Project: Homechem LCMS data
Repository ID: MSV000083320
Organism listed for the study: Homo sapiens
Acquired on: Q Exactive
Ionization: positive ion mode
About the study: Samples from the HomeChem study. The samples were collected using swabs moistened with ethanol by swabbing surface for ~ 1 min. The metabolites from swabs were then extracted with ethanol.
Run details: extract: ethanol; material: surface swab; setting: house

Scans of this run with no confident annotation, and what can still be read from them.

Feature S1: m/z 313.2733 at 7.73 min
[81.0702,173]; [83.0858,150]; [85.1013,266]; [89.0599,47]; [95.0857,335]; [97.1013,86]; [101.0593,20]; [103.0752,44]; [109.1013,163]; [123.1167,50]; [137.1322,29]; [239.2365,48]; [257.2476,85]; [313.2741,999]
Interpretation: Likely the lipid MG 16:0 (C19H38O4, [M+H-H2O]+). Estimated probability 0.77.

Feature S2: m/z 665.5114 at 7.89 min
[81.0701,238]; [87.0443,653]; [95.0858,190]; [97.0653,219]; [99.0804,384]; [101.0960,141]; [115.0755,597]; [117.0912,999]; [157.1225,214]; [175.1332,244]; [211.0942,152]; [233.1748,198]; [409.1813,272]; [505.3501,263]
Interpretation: Fragments with one fitting formula: 117.0912 C6H13O2+, 115.0755 C6H11O2+, 87.0443 C4H7O2+. Formula: undetermined. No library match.

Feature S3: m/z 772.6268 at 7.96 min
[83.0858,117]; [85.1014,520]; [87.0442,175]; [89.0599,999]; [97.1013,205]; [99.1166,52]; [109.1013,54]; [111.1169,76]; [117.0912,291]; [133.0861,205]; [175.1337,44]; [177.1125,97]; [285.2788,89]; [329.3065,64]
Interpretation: Fragments with one fitting formula: 117.0912 C6H13O2+, 89.0599 C4H9O2+, 85.1014 C6H13+. Formula: undetermined. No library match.

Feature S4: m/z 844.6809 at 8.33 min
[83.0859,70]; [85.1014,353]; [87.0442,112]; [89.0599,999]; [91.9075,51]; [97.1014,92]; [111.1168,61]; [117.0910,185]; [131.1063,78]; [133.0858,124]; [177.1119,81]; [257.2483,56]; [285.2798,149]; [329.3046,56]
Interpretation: Fragments with one fitting formula: 117.0910 C6H13O2+, 89.0599 C4H9O2+, 85.1014 C6H13+. Formula: undetermined. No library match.

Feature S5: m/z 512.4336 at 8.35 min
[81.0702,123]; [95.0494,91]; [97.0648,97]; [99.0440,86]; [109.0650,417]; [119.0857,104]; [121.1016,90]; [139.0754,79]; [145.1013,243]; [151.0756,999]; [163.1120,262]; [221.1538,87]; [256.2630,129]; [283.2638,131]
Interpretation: Ion formula probably C30H58NO5+. Another ion of the same compound would help confirm this. Estimated probability 0.53.

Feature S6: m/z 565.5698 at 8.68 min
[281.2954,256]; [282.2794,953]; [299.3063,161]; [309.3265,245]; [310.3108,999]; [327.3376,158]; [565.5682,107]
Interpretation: [M+H]+ of C36H72N2O2; probably N-[2-(hexadecanoylamino)ethyl]octadecanamide, CCCCCCCCCCCCCCCCCC(=O)NCCNC(=O)CCCCCCCCCCCCCCC or a near isomer. Likely class: Fatty Acyls. Estimated probability 0.73.
Candidates for C36H72N2O2 [M+H]+, with the chance of each: 0.73 N-[2-(hexadecanoylamino)ethyl]octadecanamide, CCCCCCCCCCCCCCCCCC(=O)NCCNC(=O)CCCCCCCCCCCCCCC; 0.27 other

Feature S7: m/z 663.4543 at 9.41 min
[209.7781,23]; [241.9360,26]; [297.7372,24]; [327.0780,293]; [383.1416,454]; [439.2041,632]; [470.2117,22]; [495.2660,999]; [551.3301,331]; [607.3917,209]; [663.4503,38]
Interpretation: Precursor loses C4H8 to 607.3917. [M+H]+ of C42H63O4P, probably Tris(2,4-di-tert-butylphenyl)phosphate, CC(C)(C)c1ccc(OP(=O)(Oc2ccc(C(C)(C)C)cc2C(C)(C)C)Oc2ccc(C(C)(C)C)cc2C(C)(C)C)c(C(C)(C)C)c1. Likely class: Organic phosphoric acids and derivatives. Estimated probability 0.76.
Candidates for C42H63O4P [M+H]+, with the chance of each: 0.76 Tris(2,4-di-tert-butylphenyl)phosphate, CC(C)(C)c1ccc(OP(=O)(Oc2ccc(C(C)(C)C)cc2C(C)(C)C)Oc2ccc(C(C)(C)C)cc2C(C)(C)C)c(C(C)(C)C)c1; 0.04 tris(3,5-ditert-butylphenyl) phosphate, CC(C)(C)c1cc(OP(=O)(Oc2cc(C(C)(C)C)cc(C(C)(C)C)c2)Oc2cc(C(C)(C)C)cc(C(C)(C)C)c2)cc(C(C)(C)C)c1; 0.20 other
